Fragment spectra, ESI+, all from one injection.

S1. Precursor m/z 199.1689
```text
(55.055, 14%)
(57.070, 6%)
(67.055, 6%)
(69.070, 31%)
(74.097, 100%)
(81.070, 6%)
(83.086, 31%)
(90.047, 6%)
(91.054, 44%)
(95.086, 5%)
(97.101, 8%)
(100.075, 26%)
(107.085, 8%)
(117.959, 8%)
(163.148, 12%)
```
Likely formula C12H22O2 ([M+H]+, ion C12H23O2+). Observed at 7.0 min.
Peak formulas, by exact mass: 55.055 C4H7+; 57.070 C4H9+; 67.055 C5H7+; 69.070 C5H9+; 81.070 C6H9+; 83.086 C6H11+; 91.054 C7H7+; 95.086 C7H11+; 97.101 C7H13+; 107.085 C8H11+ (C4H12O2 lost); 163.148 C12H19+ (2 H2O lost)

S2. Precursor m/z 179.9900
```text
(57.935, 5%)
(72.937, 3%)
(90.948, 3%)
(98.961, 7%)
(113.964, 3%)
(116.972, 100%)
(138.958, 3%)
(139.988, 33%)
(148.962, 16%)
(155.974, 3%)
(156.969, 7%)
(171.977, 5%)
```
Reads as inorganic or metal-containing ion. Observed at 9.0 min.

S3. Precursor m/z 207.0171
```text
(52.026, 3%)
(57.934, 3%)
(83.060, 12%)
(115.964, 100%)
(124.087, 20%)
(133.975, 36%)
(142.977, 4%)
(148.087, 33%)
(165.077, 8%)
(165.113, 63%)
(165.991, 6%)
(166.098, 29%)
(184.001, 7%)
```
Small ions: 83.060 C4H7N2+. Observed at 11.7 min.

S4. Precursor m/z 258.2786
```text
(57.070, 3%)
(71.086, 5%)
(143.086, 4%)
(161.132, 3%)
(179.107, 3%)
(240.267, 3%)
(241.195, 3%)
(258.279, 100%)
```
Ion formula C16H36NO+; adduct and structure open. Observed at 5.7 min.

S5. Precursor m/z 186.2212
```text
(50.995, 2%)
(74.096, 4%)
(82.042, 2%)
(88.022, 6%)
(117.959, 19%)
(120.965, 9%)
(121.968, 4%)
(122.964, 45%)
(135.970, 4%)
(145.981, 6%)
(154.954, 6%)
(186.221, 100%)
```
Ion formula probably C12H28N+. Observed at 11.8 min.

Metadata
Source: Homo sapiens
Acquired on: Q Exactive
Time: visit 2
Method: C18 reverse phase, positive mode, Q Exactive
Treatment: sleep restriction/sleep loss
Material: stool
Extract: ethanol-water (9:1)
Title: ONR Primary - Stool
Keywords: metabolomics, GNPS, Humans, Sleep
MassIVE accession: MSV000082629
